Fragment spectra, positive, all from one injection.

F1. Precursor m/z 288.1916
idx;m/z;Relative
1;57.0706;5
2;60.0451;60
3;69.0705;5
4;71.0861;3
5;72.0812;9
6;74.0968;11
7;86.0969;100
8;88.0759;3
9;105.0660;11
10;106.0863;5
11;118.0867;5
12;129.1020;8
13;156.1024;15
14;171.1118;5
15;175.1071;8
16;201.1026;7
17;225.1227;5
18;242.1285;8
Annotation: Low-mass fragments fit 156.1024 C8H14NO2+, 105.0660 C3H9N2O2+, 86.0969 C5H12N+. Often a marker: 86.0969 (leucine or isoleucine immonium); isomers are possible. Formula: undetermined. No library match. Observed at 1.2 min.

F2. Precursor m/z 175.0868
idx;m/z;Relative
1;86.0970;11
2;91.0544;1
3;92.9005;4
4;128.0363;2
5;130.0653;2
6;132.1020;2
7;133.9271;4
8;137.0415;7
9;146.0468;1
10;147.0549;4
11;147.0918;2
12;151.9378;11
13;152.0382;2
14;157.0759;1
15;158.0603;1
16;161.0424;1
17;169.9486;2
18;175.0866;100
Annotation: Losses from the precursor: CO to 147.0918, C2H4 to 147.0549, CH3NO to 130.0653. The ion is C10H11N2O+. May be an in-source fragment. Observed at 1.3 min.

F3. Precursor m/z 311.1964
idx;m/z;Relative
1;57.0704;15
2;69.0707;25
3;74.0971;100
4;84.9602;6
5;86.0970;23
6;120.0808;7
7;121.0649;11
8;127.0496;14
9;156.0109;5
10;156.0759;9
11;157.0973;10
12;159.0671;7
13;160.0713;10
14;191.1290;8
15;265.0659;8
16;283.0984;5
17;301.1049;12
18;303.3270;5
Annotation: Low-mass fragments fit 121.0649 C8H9O+, 86.0970 C5H12N+, 57.0704 C4H9+. Often a marker: 86.0970 (leucine or isoleucine immonium); isomers are possible. Formula: undetermined. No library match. Observed at 1.3 min.

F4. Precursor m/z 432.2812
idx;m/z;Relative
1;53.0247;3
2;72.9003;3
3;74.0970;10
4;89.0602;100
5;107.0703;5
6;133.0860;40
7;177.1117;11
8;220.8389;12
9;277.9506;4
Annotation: Likely Nonaethylene glycol, OCCOCCOCCOCCOCCOCCOCCOCCOCCO (C18H38O10, [M+NH4]+). Class: Organooxygen compounds. Observed at 1.5 min.
Candidates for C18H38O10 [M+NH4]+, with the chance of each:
Nonaethylene glycol, OCCOCCOCCOCCOCCOCCOCCOCCOCCO: 84%
none of these: 16%

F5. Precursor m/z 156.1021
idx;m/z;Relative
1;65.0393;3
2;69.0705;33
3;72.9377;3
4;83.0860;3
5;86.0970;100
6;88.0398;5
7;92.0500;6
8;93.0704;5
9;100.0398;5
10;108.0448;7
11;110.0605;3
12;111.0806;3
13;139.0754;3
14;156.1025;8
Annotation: C8H14NO2+; most likely C8H13NO2 as [M+H]+. No structure assigned. Observed at 1.6 min.
Candidates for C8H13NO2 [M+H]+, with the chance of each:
2-butan-2-yl-3-hydroxy-1,2-dihydropyrrol-5-one, CCC(C)C1NC(=O)C=C1O: 8%
3-hydroxy-2-(2-methylpropyl)-1,2-dihydropyrrol-5-one, CC(C)CC1NC(=O)C=C1O: 5%
none of these: 87%

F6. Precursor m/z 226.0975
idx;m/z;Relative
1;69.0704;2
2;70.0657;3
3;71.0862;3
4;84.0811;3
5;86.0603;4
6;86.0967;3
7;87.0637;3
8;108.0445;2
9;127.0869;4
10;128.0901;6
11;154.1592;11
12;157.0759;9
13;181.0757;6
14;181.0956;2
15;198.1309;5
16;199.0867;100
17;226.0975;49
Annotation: Losses from the precursor: HCN to 199.0867. C13H12N3O+; most likely C13H11N3O as [M+H]+. No structure assigned. Observed at 1.8 min.
Candidates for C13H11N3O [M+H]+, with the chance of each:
1-methyl-9H-pyrido[3,4-b]indole-3-carboxamide, Cc1nc(C(N)=O)cc2c1[nH]c1ccccc12: 41%
none of these: 59%

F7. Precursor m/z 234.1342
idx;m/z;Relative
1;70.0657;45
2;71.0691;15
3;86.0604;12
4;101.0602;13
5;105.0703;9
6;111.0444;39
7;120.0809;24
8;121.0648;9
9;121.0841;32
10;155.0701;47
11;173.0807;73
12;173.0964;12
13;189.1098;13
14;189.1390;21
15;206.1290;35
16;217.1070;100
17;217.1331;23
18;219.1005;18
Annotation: Losses from the precursor: NH3 to 217.1070. Ion formula probably C10H20NO5+. Observed at 1.9 min.

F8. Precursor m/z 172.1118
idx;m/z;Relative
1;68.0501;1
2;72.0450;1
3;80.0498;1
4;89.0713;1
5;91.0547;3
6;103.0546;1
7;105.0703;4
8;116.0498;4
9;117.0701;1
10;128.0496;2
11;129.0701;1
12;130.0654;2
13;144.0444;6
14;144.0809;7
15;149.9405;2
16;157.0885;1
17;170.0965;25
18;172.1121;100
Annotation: Losses from the precursor: C2H4 to 144.0809, C4H8 to 116.0498. The ion is C12H14N+. Observed at 1.9 min.

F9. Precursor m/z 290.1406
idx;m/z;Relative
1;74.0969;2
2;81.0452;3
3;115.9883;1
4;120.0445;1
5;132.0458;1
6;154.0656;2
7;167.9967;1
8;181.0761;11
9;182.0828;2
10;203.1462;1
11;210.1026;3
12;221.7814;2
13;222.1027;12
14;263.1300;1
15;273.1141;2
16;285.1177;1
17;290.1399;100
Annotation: Losses from the precursor: NH3 to 273.1141, HCN to 263.1300. Low-mass fragments fit 154.0656 C11H8N+, 81.0452 C4H5N2+, 74.0969 C4H12N+. Tentative formulas, best first: C17H16N5+ (64% of fragment height). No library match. Observed at 2.0 min.

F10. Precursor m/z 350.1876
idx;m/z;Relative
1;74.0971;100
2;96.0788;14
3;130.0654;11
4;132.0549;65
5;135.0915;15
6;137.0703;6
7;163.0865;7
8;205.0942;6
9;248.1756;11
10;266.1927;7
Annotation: Low-mass fragments fit 163.0865 C9H11N2O+, 135.0915 C8H11N2+, 130.0654 C9H8N+. Formula: undetermined. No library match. Observed at 2.2 min.

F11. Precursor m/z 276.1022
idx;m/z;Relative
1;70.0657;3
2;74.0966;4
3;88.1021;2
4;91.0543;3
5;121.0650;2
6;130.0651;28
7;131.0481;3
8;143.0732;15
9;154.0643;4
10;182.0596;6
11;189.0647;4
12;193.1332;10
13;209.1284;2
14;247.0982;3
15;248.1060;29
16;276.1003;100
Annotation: Low-mass fragments fit 130.0651 C9H8N+, 74.0966 C4H12N+, 70.0657 C4H8N+. Often a marker: 130.0651 (indole methylene); isomers are possible. Formula: undetermined. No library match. Observed at 2.2 min.

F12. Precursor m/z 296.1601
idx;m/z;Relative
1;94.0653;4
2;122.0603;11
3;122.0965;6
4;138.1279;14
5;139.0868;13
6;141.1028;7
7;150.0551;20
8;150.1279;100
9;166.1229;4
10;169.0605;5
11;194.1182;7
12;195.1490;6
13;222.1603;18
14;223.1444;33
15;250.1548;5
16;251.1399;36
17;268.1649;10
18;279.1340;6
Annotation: Losses from the precursor: CH3NO to 251.1399, C2H2O3 to 222.1603. Ion formula probably C14H22N3O4+. Observed at 2.3 min.

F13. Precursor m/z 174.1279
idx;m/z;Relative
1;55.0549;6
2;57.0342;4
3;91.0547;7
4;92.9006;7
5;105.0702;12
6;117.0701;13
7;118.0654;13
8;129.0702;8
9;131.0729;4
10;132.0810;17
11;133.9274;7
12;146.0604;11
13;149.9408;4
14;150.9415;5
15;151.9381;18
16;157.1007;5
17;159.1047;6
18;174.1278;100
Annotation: Losses from the precursor: NH3 to 157.1007, C3H6 to 132.0810, C2H7N to 129.0702, C4H8 to 118.0654. C12H16N+; most likely C12H15N as [M+H]+. No structure assigned. Observed at 2.3 min.
Candidates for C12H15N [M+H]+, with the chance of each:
2,2,4-Trimethyl-1,2-dihydroquinoline, CC1=CC(C)(C)Nc2ccccc21: 10%
3-ethyl-2,3-dihydro-1H-1-benzazepine, CCC1C=Cc2ccccc2NC1: 6%
1-(3-methylphenyl)-N-prop-2-enylethanimine, C=CCN=C(C)c1cccc(C)c1: 3%
none of these: 81%

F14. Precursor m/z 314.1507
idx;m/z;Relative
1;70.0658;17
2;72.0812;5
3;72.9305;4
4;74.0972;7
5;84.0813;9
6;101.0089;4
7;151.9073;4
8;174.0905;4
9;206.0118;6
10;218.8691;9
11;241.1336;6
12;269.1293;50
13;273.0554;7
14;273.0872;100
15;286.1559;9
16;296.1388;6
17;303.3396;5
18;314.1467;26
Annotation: Losses from the precursor: CH3NO to 269.1293. Ion formula probably C17H20N3O3+. This scan alone may not settle the call. Much of the strong signal is not assigned to this ion. Observed at 2.3 min.

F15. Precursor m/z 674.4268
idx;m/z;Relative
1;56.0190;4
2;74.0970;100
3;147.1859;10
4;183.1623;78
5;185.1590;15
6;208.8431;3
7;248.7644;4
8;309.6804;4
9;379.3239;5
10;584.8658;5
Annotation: Low-mass fragments fit 74.0970 C4H12N+. Tentative formulas, best first: C38H60NO9+ (55% of fragment height). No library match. Observed at 2.3 min.

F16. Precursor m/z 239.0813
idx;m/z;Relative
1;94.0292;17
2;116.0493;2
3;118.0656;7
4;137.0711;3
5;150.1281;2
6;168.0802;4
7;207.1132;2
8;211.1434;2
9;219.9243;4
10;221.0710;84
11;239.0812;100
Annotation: Losses from the precursor: H2O to 221.0710. C14H11N2O2+; most likely C14H10N2O2 as [M+H]+. No structure assigned. This scan alone may not settle the call. Observed at 2.4 min.

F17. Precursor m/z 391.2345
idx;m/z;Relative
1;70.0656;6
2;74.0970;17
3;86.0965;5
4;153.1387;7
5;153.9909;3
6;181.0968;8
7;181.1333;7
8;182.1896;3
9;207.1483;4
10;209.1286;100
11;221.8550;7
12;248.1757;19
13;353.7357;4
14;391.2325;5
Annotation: Low-mass fragments fit 153.1387 C9H17N2+, 74.0970 C4H12N+, 70.0656 C4H8N+. Tentative formulas, best first: C20H31N4O4+ (62% of fragment height). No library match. Observed at 2.5 min.

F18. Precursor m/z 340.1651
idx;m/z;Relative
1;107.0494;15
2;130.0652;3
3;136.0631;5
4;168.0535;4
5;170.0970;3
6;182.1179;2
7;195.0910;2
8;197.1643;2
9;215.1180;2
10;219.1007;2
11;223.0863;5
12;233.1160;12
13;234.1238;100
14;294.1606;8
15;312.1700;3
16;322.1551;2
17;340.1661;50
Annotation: C19H22N3O3+; most likely C19H21N3O3 as [M+H]+. No structure assigned. Observed at 2.6 min.

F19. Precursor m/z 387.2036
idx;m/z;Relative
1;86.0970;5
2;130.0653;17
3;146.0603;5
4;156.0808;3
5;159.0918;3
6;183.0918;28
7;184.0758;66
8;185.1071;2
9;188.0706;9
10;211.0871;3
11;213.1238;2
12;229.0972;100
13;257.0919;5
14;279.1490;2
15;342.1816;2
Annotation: Low-mass fragments fit 130.0653 C9H8N+. Often a marker: 130.0653 (indole methylene); isomers are possible. Tentative formulas, best first: C20H27N4O4+ (95% of fragment height). If right, neutral C20H26N4O4, [M+H]+. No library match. Observed at 2.6 min.

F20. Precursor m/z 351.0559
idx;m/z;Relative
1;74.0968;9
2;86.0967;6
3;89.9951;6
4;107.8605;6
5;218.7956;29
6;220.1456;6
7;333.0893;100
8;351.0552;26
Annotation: Low-mass fragments fit 86.0967 C5H12N+, 74.0968 C4H12N+. Formula: undetermined. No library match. Observed at 2.6 min.

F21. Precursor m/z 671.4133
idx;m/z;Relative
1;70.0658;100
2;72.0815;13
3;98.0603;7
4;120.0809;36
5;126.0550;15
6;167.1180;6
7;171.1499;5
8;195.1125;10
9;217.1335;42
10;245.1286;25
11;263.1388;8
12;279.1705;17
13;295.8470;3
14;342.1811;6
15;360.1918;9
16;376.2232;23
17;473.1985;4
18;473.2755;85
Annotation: Tentatively CC(C)CC(NC(=O)C(Cc1ccccc1)NC(=O)C1CCCN1C(=O)C1CCCN1C(=O)C(NC(=O)C(N)C(C)C)C(C)C)C(=O)O or a related isomer (C35H54N6O7, [M+H]+). Class: Polypeptides. Observed at 2.7 min.
Candidates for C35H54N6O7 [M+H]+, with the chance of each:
CC(C)CC(NC(=O)C(Cc1ccccc1)NC(=O)C1CCCN1C(=O)C1CCCN1C(=O)C(NC(=O)C(N)C(C)C)C(C)C)C(=O)O: 61%
CCC(C)C(NC(=O)C(Cc1ccccc1)NC(=O)C1CCCN1C(=O)C1CCCN1C(=O)C(NC(=O)C(N)C(C)C)C(C)C)C(=O)O (in silico): 4%
none of these: 35%

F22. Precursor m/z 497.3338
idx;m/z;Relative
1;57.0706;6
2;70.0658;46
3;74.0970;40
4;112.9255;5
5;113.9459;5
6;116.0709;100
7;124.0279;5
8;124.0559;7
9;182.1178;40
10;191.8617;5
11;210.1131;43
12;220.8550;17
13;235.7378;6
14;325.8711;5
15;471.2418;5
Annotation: Low-mass fragments fit 116.0709 C5H10NO2+, 74.0970 C4H12N+. Formula: undetermined. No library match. Observed at 3.1 min.

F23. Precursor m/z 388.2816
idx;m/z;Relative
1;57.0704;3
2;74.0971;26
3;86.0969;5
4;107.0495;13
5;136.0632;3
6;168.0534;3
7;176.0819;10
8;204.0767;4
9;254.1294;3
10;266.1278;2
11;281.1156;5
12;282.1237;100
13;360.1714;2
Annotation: Low-mass fragments fit 107.0495 C7H7O+, 86.0969 C5H12N+. Formula: undetermined. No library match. Observed at 3.2 min.

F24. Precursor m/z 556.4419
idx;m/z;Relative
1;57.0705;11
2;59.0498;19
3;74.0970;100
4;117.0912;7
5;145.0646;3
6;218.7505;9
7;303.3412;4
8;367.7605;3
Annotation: Low-mass fragments fit 117.0912 C6H13O2+, 74.0970 C4H12N+. Formula: undetermined. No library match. Observed at 3.5 min.

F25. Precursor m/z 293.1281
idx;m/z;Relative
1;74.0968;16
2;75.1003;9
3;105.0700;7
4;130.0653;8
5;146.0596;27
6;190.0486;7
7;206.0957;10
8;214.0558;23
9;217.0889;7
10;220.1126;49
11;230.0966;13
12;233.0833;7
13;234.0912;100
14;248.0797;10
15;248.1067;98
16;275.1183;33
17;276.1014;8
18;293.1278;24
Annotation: Losses from the precursor: H2O to 275.1183, CH3NO to 248.1067. C18H17N2O2+; most likely C18H16N2O2 as [M+H]+. No structure assigned. Observed at 3.6 min.

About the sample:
Sample origin: Bacillus subtilis
Treatment: untreated control
Data set: ChemProp2-Xenobiotic Metabolism
